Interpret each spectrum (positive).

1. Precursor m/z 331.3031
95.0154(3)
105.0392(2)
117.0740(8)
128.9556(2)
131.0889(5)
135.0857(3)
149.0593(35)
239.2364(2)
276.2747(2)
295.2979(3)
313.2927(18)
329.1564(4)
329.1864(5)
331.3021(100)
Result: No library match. No confident formula. Losses from the precursor: H2O to 313.2927. Eluted at 7.4 min.

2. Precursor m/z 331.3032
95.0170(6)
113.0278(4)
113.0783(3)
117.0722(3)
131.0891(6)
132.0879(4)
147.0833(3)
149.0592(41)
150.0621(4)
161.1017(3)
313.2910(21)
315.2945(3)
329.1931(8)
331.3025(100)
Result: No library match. No confident formula. Losses from the precursor: H2O to 313.2910. Eluted at 7.9 min.

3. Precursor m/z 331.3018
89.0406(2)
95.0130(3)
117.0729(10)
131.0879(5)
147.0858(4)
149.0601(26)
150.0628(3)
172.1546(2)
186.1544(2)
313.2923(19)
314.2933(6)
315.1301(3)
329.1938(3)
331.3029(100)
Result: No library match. No confident formula. Losses from the precursor: H2O to 313.2923. Fragments with one fitting formula: 95.0130 C5H3O2+. Eluted at 7.9 min.

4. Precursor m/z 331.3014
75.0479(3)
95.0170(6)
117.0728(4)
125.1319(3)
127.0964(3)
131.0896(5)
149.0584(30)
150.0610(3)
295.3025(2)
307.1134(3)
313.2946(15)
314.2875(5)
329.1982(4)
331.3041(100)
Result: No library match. No confident formula. Fragments with one fitting formula: 125.1319 C9H17+. Eluted at 7.6 min.

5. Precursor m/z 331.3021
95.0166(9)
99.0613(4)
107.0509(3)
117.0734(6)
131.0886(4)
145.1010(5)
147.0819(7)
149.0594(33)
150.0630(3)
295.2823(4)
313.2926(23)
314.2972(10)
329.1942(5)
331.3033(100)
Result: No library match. No confident formula. Losses from the precursor: H2O to 313.2926, 2 H2O to 295.2823. Eluted at 7.8 min.

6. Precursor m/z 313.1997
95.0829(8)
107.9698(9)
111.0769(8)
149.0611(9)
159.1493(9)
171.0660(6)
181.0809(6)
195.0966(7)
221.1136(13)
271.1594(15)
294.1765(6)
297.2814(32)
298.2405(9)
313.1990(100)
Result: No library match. No confident formula. Eluted at 7.6 min.

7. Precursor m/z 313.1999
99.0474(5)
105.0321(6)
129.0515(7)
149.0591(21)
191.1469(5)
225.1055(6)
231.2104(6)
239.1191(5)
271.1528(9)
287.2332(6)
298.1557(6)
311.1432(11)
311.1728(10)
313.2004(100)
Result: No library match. No confident formula. Losses from the precursor: C3H6 to 271.1528. Eluted at 8.0 min.

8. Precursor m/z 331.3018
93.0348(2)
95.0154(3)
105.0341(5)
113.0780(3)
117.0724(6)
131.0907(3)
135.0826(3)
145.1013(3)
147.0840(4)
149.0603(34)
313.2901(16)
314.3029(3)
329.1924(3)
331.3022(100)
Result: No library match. No confident formula. Losses from the precursor: H2O to 313.2901. Fragments with one fitting formula: 145.1013 C11H13+. Eluted at 7.7 min.

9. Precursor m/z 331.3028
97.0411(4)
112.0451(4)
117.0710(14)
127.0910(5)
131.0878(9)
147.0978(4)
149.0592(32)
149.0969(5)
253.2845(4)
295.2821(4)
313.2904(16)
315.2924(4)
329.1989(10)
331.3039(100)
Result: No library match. No confident formula. Losses from the precursor: H2O to 313.2904, 2 H2O to 295.2821. Fragments with one fitting formula: 149.0969 C10H13O+. Eluted at 7.3 min.

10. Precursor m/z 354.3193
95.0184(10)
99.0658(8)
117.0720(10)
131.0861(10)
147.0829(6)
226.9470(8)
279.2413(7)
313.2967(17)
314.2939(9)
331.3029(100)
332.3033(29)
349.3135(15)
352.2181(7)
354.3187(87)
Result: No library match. No confident formula. Fragments with one fitting formula: 131.0861 C10H11+, 99.0658 C3H7N4+. Eluted at 7.7 min.

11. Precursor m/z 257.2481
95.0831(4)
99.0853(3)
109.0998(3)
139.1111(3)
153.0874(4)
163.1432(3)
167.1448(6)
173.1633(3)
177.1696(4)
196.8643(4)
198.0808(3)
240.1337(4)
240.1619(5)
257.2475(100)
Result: Composition C16H33O2+; not identified further. A better scan would help confirm this. Eluted at 7.9 min.

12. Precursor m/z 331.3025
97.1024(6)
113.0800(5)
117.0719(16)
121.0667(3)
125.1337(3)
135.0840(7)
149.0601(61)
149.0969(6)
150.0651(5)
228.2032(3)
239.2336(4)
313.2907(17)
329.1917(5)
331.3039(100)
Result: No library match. No confident formula. Losses from the precursor: H2O to 313.2907. Fragments with one fitting formula: 149.0969 C10H13O+. Eluted at 7.4 min.

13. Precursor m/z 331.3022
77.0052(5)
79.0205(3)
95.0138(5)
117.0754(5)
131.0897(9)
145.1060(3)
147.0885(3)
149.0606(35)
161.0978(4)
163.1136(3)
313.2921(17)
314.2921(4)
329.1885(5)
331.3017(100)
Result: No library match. No confident formula. Losses from the precursor: H2O to 313.2921. Fragments with one fitting formula: 95.0138 C5H3O2+. Eluted at 7.3 min.

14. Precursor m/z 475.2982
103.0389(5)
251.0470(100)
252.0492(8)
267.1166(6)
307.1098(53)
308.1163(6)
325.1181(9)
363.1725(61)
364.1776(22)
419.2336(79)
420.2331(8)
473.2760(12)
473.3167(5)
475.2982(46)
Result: Ion C28H44O4P+, likely [M+H]+ of C28H43O4P; structure open. Class: Organic phosphoric acids and derivatives. (p = 0.86). Eluted at 7.4 min.
Possible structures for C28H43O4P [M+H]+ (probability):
  bis(2,4-ditert-butylphenyl) hydrogen phosphate, CC(C)(C)c1ccc(OP(=O)(O)Oc2ccc(C(C)(C)C)cc2C(C)(C)C)c(C(C)(C)C)c1: 30%
  bis(2,6-ditert-butylphenyl) hydrogen phosphate, CC(C)(C)c1cccc(C(C)(C)C)c1OP(=O)(O)Oc1c(C(C)(C)C)cccc1C(C)(C)C: 7%
  CC(C)(C)CC(C)(C)c1ccc(OP(=O)(O)Oc2ccc(C(C)(C)CC(C)(C)C)cc2)cc1: 4%
  bis(3,5-ditert-butylphenyl) hydrogen phosphate, CC(C)(C)c1cc(OP(=O)(O)Oc2cc(C(C)(C)C)cc(C(C)(C)C)c2)cc(C(C)(C)C)c1: 3%
  not listed: 56%
Fragment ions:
  475.2982: C28H44O4P+ precursor
  419.2336: C24H36O4P+ loss of C4H8
  363.1725: C20H28O4P+
  307.1098: C16H20O4P+

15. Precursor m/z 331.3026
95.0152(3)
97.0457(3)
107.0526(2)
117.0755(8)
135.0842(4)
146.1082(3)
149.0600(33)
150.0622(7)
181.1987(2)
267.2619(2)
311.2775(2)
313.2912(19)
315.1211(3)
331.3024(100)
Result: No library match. No confident formula. Losses from the precursor: H2O to 313.2912. Eluted at 7.5 min.

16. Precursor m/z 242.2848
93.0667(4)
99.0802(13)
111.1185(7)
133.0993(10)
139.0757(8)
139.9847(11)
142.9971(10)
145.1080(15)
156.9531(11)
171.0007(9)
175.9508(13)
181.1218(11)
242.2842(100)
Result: Tentative composition C16H36N+. A better scan would help confirm this. Eluted at 7.9 min.

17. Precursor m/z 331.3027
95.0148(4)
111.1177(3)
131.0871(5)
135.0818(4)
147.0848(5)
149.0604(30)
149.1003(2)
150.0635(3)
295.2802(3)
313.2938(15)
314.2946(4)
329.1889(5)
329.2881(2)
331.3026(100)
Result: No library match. No confident formula. Losses from the precursor: H2O to 313.2938. Fragments with one fitting formula: 111.1177 C8H15+. Eluted at 7.9 min.

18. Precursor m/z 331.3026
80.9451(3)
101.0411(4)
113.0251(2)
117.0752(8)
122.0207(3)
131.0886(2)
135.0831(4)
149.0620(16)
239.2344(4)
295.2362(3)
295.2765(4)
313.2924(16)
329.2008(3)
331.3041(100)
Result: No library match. No confident formula. Losses from the precursor: H2O to 313.2924. Eluted at 7.6 min.

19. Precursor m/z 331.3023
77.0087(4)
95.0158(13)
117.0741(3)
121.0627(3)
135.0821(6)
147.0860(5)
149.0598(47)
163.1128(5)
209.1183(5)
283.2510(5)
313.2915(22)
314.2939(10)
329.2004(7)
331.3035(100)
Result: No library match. No confident formula. Losses from the precursor: H2O to 313.2915. Fragments with one fitting formula: 163.1128 C11H15O+. Eluted at 7.9 min.

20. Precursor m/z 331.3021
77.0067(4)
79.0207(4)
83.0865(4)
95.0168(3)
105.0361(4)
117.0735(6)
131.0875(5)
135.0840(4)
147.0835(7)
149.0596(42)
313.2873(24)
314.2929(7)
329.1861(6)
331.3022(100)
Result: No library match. No confident formula. Fragments with one fitting formula: 83.0865 C6H11+. Eluted at 7.5 min.

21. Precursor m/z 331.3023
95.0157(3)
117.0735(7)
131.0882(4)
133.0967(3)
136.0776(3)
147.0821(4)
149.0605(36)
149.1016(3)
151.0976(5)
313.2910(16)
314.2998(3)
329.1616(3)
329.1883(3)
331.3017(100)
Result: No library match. No confident formula. Losses from the precursor: H2O to 313.2910. Eluted at 7.3 min.

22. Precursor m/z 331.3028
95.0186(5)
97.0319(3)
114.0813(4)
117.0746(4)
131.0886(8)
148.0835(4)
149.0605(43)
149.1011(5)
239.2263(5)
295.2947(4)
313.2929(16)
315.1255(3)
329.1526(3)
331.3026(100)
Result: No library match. No confident formula. Losses from the precursor: H2O to 313.2929. Eluted at 7.4 min.

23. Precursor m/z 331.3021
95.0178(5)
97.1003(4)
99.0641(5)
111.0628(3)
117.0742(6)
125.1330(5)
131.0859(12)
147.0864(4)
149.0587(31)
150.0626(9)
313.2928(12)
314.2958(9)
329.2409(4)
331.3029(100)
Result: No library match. No confident formula. Losses from the precursor: H2O to 313.2928. Fragments with one fitting formula: 131.0859 C10H11+, 125.1330 C9H17+, 97.1003 C7H13+. Eluted at 8.0 min.

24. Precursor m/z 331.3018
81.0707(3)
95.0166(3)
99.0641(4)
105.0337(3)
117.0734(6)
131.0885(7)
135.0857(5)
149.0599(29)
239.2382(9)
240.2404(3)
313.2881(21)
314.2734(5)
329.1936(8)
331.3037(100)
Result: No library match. No confident formula. Fragments with one fitting formula: 81.0707 C6H9+. Eluted at 7.5 min.

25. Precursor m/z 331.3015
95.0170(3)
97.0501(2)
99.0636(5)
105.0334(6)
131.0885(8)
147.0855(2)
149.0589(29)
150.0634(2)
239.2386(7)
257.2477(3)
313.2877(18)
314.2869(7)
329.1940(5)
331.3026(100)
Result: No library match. No confident formula. Fragments with one fitting formula: 97.0501 C3H5N4+. Eluted at 7.5 min.

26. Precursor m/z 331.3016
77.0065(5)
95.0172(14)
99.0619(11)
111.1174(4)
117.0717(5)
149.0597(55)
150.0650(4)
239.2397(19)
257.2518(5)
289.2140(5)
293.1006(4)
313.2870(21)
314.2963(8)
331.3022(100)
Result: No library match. No confident formula. Fragments with one fitting formula: 111.1174 C8H15+. Eluted at 7.5 min.

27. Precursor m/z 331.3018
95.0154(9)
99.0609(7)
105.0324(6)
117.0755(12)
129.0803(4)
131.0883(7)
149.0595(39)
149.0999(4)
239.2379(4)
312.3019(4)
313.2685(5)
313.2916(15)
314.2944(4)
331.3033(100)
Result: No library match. No confident formula. Losses from the precursor: H2O to 313.2916. Eluted at 7.4 min.

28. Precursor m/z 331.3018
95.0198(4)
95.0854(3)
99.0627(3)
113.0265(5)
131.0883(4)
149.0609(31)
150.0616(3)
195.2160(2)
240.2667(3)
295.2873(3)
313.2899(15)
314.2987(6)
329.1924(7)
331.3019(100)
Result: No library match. No confident formula. Losses from the precursor: H2O to 313.2899. Fragments with one fitting formula: 95.0854 C7H11+. Eluted at 7.3 min.

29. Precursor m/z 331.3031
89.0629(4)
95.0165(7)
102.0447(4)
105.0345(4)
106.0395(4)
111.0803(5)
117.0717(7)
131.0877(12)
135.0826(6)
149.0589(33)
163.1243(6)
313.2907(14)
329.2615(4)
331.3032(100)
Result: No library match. No confident formula. Losses from the precursor: H2O to 313.2907. Eluted at 7.9 min.

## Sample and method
MS platform: maXis
Run details: run type: blank
Study: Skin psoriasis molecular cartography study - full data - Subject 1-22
Tags: Skin, Psoriasis
